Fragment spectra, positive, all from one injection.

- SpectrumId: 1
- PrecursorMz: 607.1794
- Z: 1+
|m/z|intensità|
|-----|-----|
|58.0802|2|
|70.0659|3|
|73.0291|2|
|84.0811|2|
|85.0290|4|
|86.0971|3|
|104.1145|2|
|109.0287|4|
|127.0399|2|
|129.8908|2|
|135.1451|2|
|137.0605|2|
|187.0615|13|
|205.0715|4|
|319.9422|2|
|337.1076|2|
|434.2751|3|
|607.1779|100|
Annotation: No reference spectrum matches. Formula: undetermined. Fragments with one fitting formula: 137.0605 C8H9O2+, 127.0399 C6H7O3+, 109.0287 C6H5O2+, 86.0971 C5H12N+, 85.0290 C4H5O2+, 84.0811 C5H10N+, 73.0291 C3H5O2+, 70.0659 C4H8N+. Retention 512 s.

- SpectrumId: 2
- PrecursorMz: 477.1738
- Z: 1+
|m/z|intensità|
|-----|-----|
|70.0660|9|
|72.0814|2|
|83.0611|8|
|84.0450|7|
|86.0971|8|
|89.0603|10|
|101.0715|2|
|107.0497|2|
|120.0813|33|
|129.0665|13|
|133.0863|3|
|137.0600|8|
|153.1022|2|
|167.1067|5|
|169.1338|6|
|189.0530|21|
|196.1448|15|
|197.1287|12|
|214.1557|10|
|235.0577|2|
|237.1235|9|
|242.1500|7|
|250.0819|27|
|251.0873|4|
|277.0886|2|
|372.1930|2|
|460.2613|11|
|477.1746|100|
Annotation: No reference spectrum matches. Formula: undetermined. Fragments with one fitting formula: 133.0863 C6H13O3+, 129.0665 C5H9N2O2+, 120.0813 C8H10N+, 107.0497 C7H7O+, 101.0715 C4H9N2O+, 89.0603 C4H9O2+, 86.0971 C5H12N+, 84.0450 C4H6NO+, 83.0611 C4H7N2+, 72.0814 C4H10N+. Retention 512 s.

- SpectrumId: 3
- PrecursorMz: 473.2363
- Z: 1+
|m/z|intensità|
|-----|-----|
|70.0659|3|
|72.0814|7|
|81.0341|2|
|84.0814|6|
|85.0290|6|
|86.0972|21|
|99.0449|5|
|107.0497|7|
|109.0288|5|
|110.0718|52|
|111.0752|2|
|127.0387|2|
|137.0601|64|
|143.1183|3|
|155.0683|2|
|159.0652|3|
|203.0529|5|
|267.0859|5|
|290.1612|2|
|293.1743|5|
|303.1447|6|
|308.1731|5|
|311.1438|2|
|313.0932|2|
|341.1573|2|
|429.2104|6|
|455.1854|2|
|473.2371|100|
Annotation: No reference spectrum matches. Formula: undetermined. Fragments with one fitting formula: 110.0718 C5H8N3+, 109.0288 C6H5O2+, 107.0497 C7H7O+, 99.0449 C5H7O2+, 86.0972 C5H12N+, 85.0290 C4H5O2+, 84.0814 C5H10N+, 72.0814 C4H10N+, 70.0659 C4H8N+. Retention 512 s.

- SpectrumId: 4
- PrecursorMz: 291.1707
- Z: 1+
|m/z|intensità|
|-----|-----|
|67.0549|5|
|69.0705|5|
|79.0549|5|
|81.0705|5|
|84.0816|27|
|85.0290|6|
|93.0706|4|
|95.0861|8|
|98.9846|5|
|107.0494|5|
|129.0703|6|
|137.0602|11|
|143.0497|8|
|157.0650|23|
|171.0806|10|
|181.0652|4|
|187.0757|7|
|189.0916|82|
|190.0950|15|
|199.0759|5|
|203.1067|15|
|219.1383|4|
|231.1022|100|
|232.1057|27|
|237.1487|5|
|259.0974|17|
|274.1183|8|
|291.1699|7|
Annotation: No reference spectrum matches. Formula candidates: C16H23N2O3+ (55% of fragment height). Fragments with one fitting formula: 129.0703 C10H9+, 95.0861 C7H11+, 85.0290 C4H5O2+, 84.0816 C5H10N+, 67.0549 C5H7+. Retention 512 s.

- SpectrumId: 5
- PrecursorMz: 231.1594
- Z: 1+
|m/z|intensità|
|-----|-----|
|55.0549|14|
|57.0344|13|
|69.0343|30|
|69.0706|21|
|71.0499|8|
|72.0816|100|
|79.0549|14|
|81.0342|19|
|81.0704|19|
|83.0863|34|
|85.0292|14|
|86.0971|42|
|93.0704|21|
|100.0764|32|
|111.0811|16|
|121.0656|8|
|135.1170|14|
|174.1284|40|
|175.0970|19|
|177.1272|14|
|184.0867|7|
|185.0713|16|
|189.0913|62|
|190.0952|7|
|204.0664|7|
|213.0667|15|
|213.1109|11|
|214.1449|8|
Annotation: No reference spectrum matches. Formula: undetermined. Losses from the precursor: 3 H2O to 177.1272, C4H8 to 175.0970. Fragments with one fitting formula: 174.1284 C12H16N+, 111.0811 C7H11O+, 86.0971 C5H12N+, 85.0292 C4H5O2+, 83.0863 C6H11+, 81.0704 C6H9+, 72.0816 C4H10N+, 71.0499 C4H7O+, 69.0706 C5H9+, 69.0343 C4H5O+, 55.0549 C4H7+. Retention 512 s.

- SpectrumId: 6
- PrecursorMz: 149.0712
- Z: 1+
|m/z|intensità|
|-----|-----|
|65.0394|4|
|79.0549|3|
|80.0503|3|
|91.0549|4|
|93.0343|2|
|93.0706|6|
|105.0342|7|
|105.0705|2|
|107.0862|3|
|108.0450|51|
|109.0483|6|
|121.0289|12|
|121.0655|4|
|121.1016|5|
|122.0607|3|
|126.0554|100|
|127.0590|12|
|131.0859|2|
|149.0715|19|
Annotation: Tentative composition C8H9N2O+. Retention 513 s.

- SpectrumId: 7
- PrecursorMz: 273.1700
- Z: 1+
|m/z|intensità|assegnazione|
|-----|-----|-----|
|67.0551|36|C5H7+|
|71.0499|24|C4H7O+|
|79.0548|22|C6H7+|
|81.0706|25|C6H9+|
|83.0497|17|C5H7O+|
|91.0548|33|C7H7+|
|93.0706|51|C7H9+|
|95.0862|40|C7H11+|
|101.0605|28|C5H9O2+|
|105.0705|28|C8H9+|
|107.0497|18|C7H7O+|
|107.0862|28|C8H11+|
|109.1017|19|C8H13+|
|111.0447|34|C6H7O2+|
|117.0704|19|C9H9+|
|119.0861|62|C9H11+|
|121.1015|18|C9H13+|
|129.0549|20|C6H9O3+|
|131.0860|26|C10H11+|
|133.0650|19|C9H9O+|
|147.0807|36|C10H11O+|
|149.0967|16|C10H13O+|
|173.1332|21|C13H17+|
|188.0470|23||
|219.1387|29|C14H19O2+ loss of 3 H2O|
|237.1496|27|C14H21O3+ loss of 2 H2O|
|245.0816|100||
|246.0850|37||
Annotation: Ion C14H25O5+, likely [M+H]+ of C14H24O5; structure open. Retention 513 s.

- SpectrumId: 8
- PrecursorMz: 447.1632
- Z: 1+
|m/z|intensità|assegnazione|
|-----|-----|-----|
|70.0659|1||
|137.0602|1||
|165.0915|3|C10H13O2+|
|187.1082|1||
|189.0527|28|C9H10NaO3+|
|190.0561|3||
|235.0580|3|C10H12NaO5+|
|250.0818|35|C11H15NaO5+•|
|251.0858|6||
|447.1637|100|C21H28NaO9+ (precursor)|
Annotation: Tentatively COc1cc(C(O)C(CO)Oc2c(OC)cc(CC(O)CO)cc2OC)ccc1O (C21H28O9, [M+Na]+). Retention 513 s.
Structure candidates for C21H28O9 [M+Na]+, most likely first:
  0.66 COc1cc(C(O)C(CO)Oc2c(OC)cc(CC(O)CO)cc2OC)ccc1O
  0.07 COc1cc(C(O)C(CO)Oc2c(OC)cc(C(C)O)cc2OC)cc(OC)c1O
  0.27 not listed

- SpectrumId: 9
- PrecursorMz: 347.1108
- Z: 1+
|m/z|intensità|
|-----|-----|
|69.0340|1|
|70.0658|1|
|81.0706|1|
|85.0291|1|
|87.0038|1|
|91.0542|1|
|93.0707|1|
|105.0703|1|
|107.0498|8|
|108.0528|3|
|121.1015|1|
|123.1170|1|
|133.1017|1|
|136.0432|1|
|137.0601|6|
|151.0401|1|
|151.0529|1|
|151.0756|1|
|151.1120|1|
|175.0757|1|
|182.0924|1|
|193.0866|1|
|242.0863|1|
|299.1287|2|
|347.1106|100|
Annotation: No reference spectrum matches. Formula: undetermined. Fragments with one fitting formula: 133.1017 C10H13+, 123.1170 C9H15+, 121.1015 C9H13+, 107.0498 C7H7O+, 105.0703 C8H9+, 93.0707 C7H9+, 91.0542 C7H7+, 85.0291 C4H5O2+, 81.0706 C6H9+, 70.0658 C4H8N+, 69.0340 C4H5O+. Retention 514 s.

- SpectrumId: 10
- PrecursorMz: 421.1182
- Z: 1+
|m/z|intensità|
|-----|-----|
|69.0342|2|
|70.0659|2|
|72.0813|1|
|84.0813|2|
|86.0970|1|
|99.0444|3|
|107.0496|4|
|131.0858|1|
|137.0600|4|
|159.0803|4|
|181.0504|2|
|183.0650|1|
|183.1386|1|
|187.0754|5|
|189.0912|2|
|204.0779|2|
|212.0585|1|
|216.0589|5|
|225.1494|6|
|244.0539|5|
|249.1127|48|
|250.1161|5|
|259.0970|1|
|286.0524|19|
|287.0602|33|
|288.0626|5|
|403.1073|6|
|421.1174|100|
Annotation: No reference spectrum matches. Formula: undetermined. Fragments with one fitting formula: 107.0496 C7H7O+, 99.0444 C5H7O2+. Retention 514 s.

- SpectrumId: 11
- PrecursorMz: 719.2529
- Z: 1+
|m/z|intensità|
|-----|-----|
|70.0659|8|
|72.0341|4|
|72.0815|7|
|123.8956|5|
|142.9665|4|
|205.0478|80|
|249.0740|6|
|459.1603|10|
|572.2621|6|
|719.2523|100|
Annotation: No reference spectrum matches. Formula: undetermined. Fragments with one fitting formula: 72.0815 C4H10N+, 70.0659 C4H8N+. Retention 515 s.

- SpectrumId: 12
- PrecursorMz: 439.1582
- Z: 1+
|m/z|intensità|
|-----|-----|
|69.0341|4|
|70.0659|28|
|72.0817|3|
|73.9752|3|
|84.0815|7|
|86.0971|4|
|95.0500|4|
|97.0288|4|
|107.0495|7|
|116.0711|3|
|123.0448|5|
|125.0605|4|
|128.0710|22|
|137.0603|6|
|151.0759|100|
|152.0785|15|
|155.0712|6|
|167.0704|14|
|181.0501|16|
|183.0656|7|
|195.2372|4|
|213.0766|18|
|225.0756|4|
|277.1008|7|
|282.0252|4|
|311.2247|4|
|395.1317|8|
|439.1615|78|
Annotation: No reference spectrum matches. Formula: undetermined. Fragments with one fitting formula: 155.0712 C8H11O3+, 137.0603 C8H9O2+, 128.0710 C6H10NO2+, 107.0495 C7H7O+, 84.0815 C5H10N+, 70.0659 C4H8N+. Retention 515 s.

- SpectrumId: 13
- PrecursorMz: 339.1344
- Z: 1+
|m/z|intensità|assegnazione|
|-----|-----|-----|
|69.0345|3||
|70.0660|18|C4H8N+|
|74.0608|19|C3H8NO+|
|84.0451|7|C4H6NO+|
|86.0973|22|C5H12N+|
|88.0400|7|C3H6NO2+|
|91.0549|12|C7H7+|
|96.0814|9|C6H10N+|
|107.0498|100|C7H7O+|
|108.0533|15||
|109.0766|4||
|114.0917|8|C6H12NO+|
|116.0712|35|C5H10NO2+|
|130.0661|3||
|132.1025|3||
|137.0602|4||
|159.0919|5|C10H11N2+|
|160.0760|12|C10H10NO+|
|182.0820|4||
|188.0710|8|C11H10NO2+|
|209.1648|3||
|216.0654|4||
|233.0928|25|C12H13N2O3+|
|233.1500|19||
|233.1734|4||
|234.1138|8|C13H16NO3+|
|322.1280|3||
|339.1348|19|C19H19N2O4+ (precursor)|
Annotation: Tentative composition C19H19N2O4+. Retention 515 s.

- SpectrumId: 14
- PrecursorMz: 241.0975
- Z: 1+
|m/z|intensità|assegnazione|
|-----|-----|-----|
|81.0343|3||
|93.0374|5||
|96.0812|2||
|163.0093|3||
|181.0765|14|C12H9N2+ loss of C2H4O2|
|182.0811|3||
|195.0922|15|C13H11N2+ loss of CH2O2|
|196.0971|3||
|209.0151|4||
|223.0872|89|C14H11N2O+ loss of H2O|
|224.0382|27||
|224.0904|19||
|241.0978|100|C14H13N2O2+ (precursor)|
Annotation: Tentatively O=C(O)CCc1nccc2c1[nH]c1ccccc12 (C14H12N2O2, [M+H]+). Retention 516 s.
Structure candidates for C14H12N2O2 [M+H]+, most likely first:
  0.51 O=C(O)CCc1nccc2c1[nH]c1ccccc12
  0.08 1-[3-(hydroxymethyl)-9H-pyrido[3,4-b]indol-1-yl]ethanone, CC(=O)c1nc(CO)cc2c1[nH]c1ccccc12
  0.03 3-(5H-pyrido[4,3-b]indol-6-yl)propanoic acid, O=C(O)CCc1cccc2c1[nH]c1ccncc12
  0.38 not listed

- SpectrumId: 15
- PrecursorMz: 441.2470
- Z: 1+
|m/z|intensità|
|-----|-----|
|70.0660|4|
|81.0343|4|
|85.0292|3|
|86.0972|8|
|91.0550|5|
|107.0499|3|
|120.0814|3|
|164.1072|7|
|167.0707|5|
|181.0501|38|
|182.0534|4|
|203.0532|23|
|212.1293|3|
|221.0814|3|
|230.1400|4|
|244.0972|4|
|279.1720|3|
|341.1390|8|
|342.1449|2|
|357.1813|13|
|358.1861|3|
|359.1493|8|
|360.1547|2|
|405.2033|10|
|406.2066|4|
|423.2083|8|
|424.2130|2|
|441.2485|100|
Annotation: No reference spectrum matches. Formula: undetermined. Fragments with one fitting formula: 120.0814 C8H10N+, 107.0499 C7H7O+, 91.0550 C7H7+, 86.0972 C5H12N+, 85.0292 C4H5O2+, 81.0343 C5H5O+. Retention 517 s.

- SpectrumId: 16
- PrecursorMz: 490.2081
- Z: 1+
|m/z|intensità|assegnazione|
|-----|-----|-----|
|70.0660|37|C4H8N+|
|72.0816|5|C4H10N+|
|85.0291|16|C4H5O2+|
|86.0973|7|C5H12N+|
|87.0448|14|C4H7O2+|
|89.0604|25|C4H9O2+|
|97.0292|4|C5H5O2+|
|103.0397|40|C4H7O3+|
|127.0397|6|C6H7O3+|
|133.0863|11|C6H13O3+|
|147.0443|12|C9H7O2+|
|183.1500|6||
|217.1348|5||
|251.1084|6|C17H15O2+|
|255.1023|42|C16H15O3+|
|261.0922|7|C18H13O2+|
|279.1029|18|C18H15O3+|
|284.1296|7|C17H18NO3+|
|285.1133|5|C17H17O4+|
|293.1182|15|C19H17O3+|
|294.1241|6||
|311.1288|40|C19H19O4+|
|312.1330|6||
|315.0986|4||
|473.2598|28||
|474.2651|3||
|477.1514|13||
|490.2094|100|C25H32NO9+ (precursor)|
Annotation: Tentative composition C25H32NO9+. Retention 518 s.

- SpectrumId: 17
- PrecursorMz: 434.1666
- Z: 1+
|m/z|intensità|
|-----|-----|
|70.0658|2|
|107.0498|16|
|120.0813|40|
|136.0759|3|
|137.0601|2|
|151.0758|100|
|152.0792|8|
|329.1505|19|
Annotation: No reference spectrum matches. Formula: undetermined. Fragments with one fitting formula: 120.0813 C8H10N+, 107.0498 C7H7O+. Retention 518 s.

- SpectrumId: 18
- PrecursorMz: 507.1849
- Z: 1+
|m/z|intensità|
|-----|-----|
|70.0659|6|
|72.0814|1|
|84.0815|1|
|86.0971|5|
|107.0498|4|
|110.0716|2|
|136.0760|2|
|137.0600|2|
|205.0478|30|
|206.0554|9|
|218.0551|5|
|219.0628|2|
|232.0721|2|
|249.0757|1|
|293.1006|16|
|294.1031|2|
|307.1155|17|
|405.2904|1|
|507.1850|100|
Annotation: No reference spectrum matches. Formula: undetermined. Fragments with one fitting formula: 136.0760 C8H10NO+, 110.0716 C5H8N3+, 107.0498 C7H7O+, 86.0971 C5H12N+, 70.0659 C4H8N+. Retention 518 s.

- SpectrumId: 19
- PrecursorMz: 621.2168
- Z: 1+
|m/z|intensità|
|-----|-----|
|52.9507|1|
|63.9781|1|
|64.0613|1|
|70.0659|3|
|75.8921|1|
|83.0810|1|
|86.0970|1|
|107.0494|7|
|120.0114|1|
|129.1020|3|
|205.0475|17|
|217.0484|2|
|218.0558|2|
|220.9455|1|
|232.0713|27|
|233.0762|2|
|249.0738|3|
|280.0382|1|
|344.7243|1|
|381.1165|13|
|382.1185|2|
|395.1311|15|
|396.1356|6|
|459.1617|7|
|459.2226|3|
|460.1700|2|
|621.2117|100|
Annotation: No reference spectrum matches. Formula: undetermined. Fragments with one fitting formula: 107.0494 C7H7O+, 70.0659 C4H8N+. Retention 518 s.

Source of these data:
Organism or sample type: Cyrtopodium glutiniferum
Acquired on: Q Exactive Plus
Preparation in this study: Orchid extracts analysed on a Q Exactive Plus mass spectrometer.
Study: Cyrtopodium glutiniferum Atlantic Forest
